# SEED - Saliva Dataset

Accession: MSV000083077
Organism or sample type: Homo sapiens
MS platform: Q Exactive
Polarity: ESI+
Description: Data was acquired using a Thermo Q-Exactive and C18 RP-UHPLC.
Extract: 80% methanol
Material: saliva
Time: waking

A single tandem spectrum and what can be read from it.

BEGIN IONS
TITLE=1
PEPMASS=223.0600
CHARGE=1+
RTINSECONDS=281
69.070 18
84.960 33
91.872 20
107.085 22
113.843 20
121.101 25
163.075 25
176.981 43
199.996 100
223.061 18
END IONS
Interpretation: Low-mass fragments fit 69.070 C5H9+. No confident formula. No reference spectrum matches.
